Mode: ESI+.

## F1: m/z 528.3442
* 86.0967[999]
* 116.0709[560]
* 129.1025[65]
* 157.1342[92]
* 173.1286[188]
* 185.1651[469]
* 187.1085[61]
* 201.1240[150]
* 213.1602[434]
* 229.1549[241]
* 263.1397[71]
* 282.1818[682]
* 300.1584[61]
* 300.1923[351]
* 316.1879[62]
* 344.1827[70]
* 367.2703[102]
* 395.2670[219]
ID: Low-mass fragments fit 157.1342 C8H17N2O+, 116.0709 C5H10NO2+, 86.0967 C5H12N+. Possible markers: 86.0967 (leucine or isoleucine immonium). Tentative formulas, best first: C30H46N3O5+ 0.18. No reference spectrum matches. Eluted at 2.6 min.

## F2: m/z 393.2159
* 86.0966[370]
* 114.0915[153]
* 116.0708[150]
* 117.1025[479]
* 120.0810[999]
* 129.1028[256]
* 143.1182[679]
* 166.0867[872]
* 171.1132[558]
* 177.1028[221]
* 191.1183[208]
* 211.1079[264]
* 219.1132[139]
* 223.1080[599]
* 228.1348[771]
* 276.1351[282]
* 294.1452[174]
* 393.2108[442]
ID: Low-mass fragments fit 143.1182 C7H15N2O+, 129.1028 C6H13N2O+, 120.0810 C8H10N+, 117.1025 C5H13N2O+, 116.0708 C5H10NO2+, 86.0966 C5H12N+. Possible markers: 120.0810 (phenylalanine immonium), 86.0966 (leucine or isoleucine immonium). Formula: undetermined. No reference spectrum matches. Eluted at 2.2 min.

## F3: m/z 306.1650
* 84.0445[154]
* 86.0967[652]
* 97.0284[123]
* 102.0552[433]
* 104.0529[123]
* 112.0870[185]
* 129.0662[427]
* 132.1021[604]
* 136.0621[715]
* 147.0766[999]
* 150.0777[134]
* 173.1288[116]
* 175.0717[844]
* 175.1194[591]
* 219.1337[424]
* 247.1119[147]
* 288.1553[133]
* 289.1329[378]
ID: Losses from the precursor: H2O to 288.1553. Low-mass fragments fit 147.0766 C5H11N2O3+, 129.0662 C5H9N2O2+, 112.0870 C5H10N3+, 102.0552 C4H8NO2+, 86.0967 C5H12N+, 84.0445 C4H6NO+. Possible markers: 86.0967 (leucine or isoleucine immonium), 84.0445 (glutamate or glutamine fragment). Formula: undetermined. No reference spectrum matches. Eluted at 0.8 min.

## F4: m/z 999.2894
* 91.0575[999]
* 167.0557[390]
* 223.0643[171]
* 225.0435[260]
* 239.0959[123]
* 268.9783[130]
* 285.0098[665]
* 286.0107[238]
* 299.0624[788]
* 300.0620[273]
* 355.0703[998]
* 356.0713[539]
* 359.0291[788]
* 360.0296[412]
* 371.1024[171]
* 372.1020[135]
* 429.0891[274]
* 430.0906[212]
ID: Likely siloxane background ion. Eluted at 6.0 min.

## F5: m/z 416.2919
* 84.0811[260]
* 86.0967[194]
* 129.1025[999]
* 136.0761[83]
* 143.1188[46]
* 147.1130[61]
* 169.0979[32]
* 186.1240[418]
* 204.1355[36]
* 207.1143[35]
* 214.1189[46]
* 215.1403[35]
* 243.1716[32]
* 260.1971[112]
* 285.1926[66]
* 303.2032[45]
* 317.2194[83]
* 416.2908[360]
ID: Tentative formulas, best first: C24H38N3O3+ 0.84. Top candidate: [M+H]+ of C24H37N3O3. If C24H38N3O3+: fragment formulas: 260.1971 C12H26N3O3+, 214.1189 C9H16N3O3+, 186.1240 C8H16N3O2+, 147.1130 C6H15N2O2+, 143.1188 C7H15N2O+, 136.0761 C8H10NO+, 129.1025 C6H13N2O+, 86.0967 C5H12N+, 84.0811 C5H10N+. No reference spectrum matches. Eluted at 1.9 min.

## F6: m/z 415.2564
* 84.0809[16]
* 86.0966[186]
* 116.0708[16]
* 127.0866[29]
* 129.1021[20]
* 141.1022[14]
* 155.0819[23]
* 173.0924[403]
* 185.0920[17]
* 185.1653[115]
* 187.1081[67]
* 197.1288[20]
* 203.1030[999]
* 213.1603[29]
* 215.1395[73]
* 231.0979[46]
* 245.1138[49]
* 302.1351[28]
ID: Ion formula probably C19H35N4O6+. This ion alone may not settle the call. Eluted at 1.5 min.
Assigned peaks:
  245.1138 = C10H17N2O5+
  231.0979 = C9H15N2O5+
  215.1395 = C10H19N2O3+
  203.1030 = C8H15N2O4+
  187.1081 = C8H15N2O3+
  185.1653 = C10H21N2O+
  173.0924 = C7H13N2O3+
  86.0966 = C5H12N+

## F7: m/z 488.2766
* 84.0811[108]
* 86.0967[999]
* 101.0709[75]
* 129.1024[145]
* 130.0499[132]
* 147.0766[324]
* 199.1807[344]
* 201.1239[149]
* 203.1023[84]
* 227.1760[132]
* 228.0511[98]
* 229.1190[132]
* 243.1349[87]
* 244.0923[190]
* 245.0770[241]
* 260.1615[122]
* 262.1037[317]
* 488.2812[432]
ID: Low-mass fragments fit 147.0766 C5H11N2O3+, 130.0499 C5H8NO3+, 101.0709 C4H9N2O+, 86.0967 C5H12N+, 84.0811 C5H10N+. Possible markers: 86.0967 (leucine or isoleucine immonium). Tentative formulas, best first: C26H38N3O6+ 0.18. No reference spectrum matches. Eluted at 1.4 min.

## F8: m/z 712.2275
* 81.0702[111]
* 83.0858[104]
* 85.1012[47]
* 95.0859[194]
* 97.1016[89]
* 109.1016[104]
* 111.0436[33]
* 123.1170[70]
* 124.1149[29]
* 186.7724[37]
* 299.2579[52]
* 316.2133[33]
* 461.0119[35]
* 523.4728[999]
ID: Low-mass fragments fit 123.1170 C9H15+, 109.1016 C8H13+, 97.1016 C7H13+, 95.0859 C7H11+, 83.0858 C6H11+, 81.0702 C6H9+. Formula: undetermined. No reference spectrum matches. Eluted at 6.3 min.

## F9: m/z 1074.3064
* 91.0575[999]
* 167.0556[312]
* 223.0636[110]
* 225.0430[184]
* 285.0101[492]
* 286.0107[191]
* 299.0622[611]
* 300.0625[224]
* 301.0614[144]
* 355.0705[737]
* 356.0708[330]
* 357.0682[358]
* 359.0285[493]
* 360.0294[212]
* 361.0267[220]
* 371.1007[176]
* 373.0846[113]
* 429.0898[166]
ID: Likely siloxane background ion. Eluted at 7.4 min.

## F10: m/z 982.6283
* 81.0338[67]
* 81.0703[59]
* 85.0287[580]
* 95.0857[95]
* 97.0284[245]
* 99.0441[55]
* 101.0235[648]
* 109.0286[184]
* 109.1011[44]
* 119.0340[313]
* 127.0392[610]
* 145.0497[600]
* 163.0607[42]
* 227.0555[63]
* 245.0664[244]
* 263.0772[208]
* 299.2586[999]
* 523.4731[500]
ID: Low-mass fragments fit 101.0235 C4H5O3+, 95.0857 C7H11+, 85.0287 C4H5O2+, 81.0703 C6H9+, 81.0338 C5H5O+. Formula: undetermined. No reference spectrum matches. Eluted at 6.3 min.

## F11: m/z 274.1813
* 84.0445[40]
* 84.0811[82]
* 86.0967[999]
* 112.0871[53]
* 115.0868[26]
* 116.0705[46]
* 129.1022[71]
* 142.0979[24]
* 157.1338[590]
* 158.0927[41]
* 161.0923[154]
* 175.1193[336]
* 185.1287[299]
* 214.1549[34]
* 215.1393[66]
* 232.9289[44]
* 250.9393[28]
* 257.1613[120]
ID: Low-mass fragments fit 86.0967 C5H12N+, 84.0811 C5H10N+. Possible markers: 86.0967 (leucine or isoleucine immonium). Formula: undetermined. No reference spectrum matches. Eluted at 0.7 min.

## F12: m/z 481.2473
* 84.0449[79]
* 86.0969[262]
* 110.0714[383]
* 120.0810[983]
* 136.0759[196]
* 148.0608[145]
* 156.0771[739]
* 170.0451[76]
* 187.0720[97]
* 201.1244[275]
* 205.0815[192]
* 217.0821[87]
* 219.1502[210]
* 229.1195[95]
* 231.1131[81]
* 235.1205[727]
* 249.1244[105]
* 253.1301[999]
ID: Low-mass fragments fit 120.0810 C8H10N+, 86.0969 C5H12N+, 84.0449 C4H6NO+. Possible markers: 120.0810 (phenylalanine immonium), 86.0969 (leucine or isoleucine immonium). Formula: undetermined. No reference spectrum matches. Eluted at 1.7 min.

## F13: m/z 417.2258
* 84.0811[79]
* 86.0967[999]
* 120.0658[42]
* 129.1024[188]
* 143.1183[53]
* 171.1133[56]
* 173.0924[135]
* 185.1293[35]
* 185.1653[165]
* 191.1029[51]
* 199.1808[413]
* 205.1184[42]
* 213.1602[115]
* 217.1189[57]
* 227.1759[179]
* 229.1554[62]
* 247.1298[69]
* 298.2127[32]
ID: Low-mass fragments fit 173.0924 C7H13N2O3+, 143.1183 C7H15N2O+, 86.0967 C5H12N+, 84.0811 C5H10N+. Possible markers: 86.0967 (leucine or isoleucine immonium). Formula: undetermined. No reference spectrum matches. Eluted at 1.6 min.

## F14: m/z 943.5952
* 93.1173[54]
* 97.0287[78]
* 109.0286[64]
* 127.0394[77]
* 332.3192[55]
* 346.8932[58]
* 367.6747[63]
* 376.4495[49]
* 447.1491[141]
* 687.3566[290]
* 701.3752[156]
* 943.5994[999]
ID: Low-mass fragments fit 127.0394 C6H7O3+, 97.0287 C5H5O2+. Formula: undetermined. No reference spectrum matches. Eluted at 6.7 min.

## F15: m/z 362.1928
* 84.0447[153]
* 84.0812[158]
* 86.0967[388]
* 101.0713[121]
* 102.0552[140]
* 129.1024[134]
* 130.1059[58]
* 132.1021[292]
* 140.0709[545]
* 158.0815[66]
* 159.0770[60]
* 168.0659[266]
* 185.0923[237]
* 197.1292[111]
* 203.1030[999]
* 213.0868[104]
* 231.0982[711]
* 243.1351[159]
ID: [M+H]+ of C15H27N3O7; a weak lead is Thr-Glu-Ile, CCC(C)C(NC(=O)C(CCC(=O)O)NC(=O)C(N)C(C)O)C(=O)O or something close to it. Class: Polypeptides. Eluted at 1.6 min.
Assigned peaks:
  243.1351 = C11H19N2O4+
  231.0982 = C9H15N2O5+
  213.0868 = C9H13N2O4+
  203.1030 = C8H15N2O4+
  197.1292 = C10H17N2O2+
  185.0923 = C8H13N2O3+
  168.0659 = C8H10NO3+
  159.0770 = C6H11N2O3+
  158.0815 = C7H12NO3+
  140.0709 = C7H10NO2+
  132.1021 = C6H14NO2+
  129.1024 = C6H13N2O+
  102.0552 = C4H8NO2+
  101.0713 = C4H9N2O+
  86.0967 = C5H12N+
  84.0812 = C5H10N+
  84.0447 = C4H6NO+
Possible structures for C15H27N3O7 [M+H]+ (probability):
  Thr-Glu-Leu, CC(C)CC(NC(=O)C(CCC(=O)O)NC(=O)C(N)C(C)O)C(=O)O: 0.25
  Thr-Glu-Ile, CCC(C)C(NC(=O)C(CCC(=O)O)NC(=O)C(N)C(C)O)C(=O)O: 0.09
  none of these: 0.66

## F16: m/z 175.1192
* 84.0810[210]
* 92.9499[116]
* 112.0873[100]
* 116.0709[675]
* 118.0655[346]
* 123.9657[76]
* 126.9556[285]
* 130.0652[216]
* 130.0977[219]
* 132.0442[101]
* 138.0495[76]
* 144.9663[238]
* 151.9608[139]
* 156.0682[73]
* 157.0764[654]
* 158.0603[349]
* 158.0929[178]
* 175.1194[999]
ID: Likely formula C6H14N4O2 ([M+H]+, ion C6H15N4O2+). Eluted at 1.3 min.

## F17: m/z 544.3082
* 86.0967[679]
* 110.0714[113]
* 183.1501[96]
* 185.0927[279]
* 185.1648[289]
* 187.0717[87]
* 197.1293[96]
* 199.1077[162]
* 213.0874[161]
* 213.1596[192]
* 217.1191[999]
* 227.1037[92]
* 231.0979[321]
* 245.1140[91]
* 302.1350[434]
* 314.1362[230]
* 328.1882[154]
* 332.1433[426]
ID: Low-mass fragments fit 86.0967 C5H12N+. Possible markers: 86.0967 (leucine or isoleucine immonium). Formula: undetermined. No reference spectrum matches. Eluted at 1.7 min.

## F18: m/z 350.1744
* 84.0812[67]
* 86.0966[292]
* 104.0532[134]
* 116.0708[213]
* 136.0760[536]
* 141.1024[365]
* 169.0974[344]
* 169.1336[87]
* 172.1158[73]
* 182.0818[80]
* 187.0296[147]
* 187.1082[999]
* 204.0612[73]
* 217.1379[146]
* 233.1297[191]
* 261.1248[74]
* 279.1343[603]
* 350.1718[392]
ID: [M+H]+ of C17H23N3O5; a weak lead is Ala-Pro-Tyr, CC(N)C(=O)N1CCCC1C(=O)NC(Cc1ccc(O)cc1)C(=O)O or something close to it. Eluted at 1.1 min.
Assigned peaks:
  350.1718 = C17H24N3O5+ (precursor)
  279.1343 = C14H19N2O4+ (loss of C3H5NO)
  261.1248 = C14H17N2O3+ (loss of C3H7NO2)
  233.1297 = C13H17N2O2+
  204.0612 = C6H10N3O5+
  187.1082 = C8H15N2O3+
  182.0818 = C9H12NO3+
  169.1336 = C9H17N2O+
  169.0974 = C8H13N2O2+
  141.1024 = C7H13N2O+
  136.0760 = C8H10NO+
  116.0708 = C5H10NO2+
  86.0966 = C5H12N+
  84.0812 = C5H10N+
Possible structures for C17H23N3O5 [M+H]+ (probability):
  Ala-Pro-Tyr, CC(N)C(=O)N1CCCC1C(=O)NC(Cc1ccc(O)cc1)C(=O)O: 0.53
  none of these: 0.47

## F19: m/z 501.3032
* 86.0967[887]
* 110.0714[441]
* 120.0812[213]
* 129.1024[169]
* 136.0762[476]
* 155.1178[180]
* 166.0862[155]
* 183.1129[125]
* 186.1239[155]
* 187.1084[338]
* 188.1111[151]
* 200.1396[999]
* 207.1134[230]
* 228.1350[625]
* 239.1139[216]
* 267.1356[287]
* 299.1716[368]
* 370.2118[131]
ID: Low-mass fragments fit 136.0762 C8H10NO+, 120.0812 C8H10N+, 86.0967 C5H12N+. Possible markers: 136.0762 (tyrosine immonium), 120.0812 (phenylalanine immonium), 86.0967 (leucine or isoleucine immonium). Formula: undetermined. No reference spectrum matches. Eluted at 2.4 min.

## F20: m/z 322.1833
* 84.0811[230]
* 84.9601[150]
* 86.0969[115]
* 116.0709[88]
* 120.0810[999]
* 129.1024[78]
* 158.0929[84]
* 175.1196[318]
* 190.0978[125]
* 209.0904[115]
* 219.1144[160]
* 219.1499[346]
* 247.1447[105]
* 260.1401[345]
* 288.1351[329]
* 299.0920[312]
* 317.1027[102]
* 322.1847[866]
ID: Composition C12H29NNaO7+; not identified further. This ion alone may not settle the call. Eluted at 1.5 min.

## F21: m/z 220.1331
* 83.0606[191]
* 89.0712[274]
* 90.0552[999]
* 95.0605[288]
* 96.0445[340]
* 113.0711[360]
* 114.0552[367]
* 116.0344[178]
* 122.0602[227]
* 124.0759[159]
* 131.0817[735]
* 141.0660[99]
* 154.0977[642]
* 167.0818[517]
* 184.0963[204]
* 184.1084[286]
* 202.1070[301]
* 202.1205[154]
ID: Low-mass fragments fit 114.0552 C5H8NO2+, 90.0552 C3H8NO2+, 83.0606 C4H7N2+. Formula: undetermined. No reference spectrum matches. Eluted at 0.5 min.

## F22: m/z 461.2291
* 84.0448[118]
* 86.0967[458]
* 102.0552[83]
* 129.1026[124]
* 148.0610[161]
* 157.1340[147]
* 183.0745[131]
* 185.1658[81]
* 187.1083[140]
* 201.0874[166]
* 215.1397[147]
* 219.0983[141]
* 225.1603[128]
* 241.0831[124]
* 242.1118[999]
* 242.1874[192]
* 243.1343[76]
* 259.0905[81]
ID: Low-mass fragments fit 157.1340 C8H17N2O+, 129.1026 C6H13N2O+, 102.0552 C4H8NO2+, 86.0967 C5H12N+, 84.0448 C4H6NO+. Possible markers: 86.0967 (leucine or isoleucine immonium). Tentative formulas, best first: C24H33N2O7+ 0.24. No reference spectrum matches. Eluted at 0.8 min.

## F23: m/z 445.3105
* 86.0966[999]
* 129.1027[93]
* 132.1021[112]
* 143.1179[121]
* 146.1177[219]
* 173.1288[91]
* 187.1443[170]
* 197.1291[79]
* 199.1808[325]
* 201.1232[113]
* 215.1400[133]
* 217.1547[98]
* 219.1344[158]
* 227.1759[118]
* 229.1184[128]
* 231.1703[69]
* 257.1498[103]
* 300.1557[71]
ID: Low-mass fragments fit 129.1027 C6H13N2O+, 86.0966 C5H12N+. Possible markers: 86.0966 (leucine or isoleucine immonium). Tentative formulas, best first: C23H45N2O4S+ 0.20. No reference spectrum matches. Eluted at 2.7 min.

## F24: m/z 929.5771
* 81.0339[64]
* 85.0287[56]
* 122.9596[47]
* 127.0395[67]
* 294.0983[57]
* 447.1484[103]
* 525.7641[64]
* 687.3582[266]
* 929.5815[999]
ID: Low-mass fragments fit 127.0395 C6H7O3+, 85.0287 C4H5O2+, 81.0339 C5H5O+. Formula: undetermined. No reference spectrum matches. Eluted at 6.5 min.

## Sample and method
Species: Bacillus subtilis
Acquired on: Q Exactive
Study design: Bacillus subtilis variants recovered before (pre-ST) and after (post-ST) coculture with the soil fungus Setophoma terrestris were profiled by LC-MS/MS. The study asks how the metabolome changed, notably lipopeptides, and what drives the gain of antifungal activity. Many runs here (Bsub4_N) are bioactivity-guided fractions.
Study: Bacillus-Fungus interaction IV
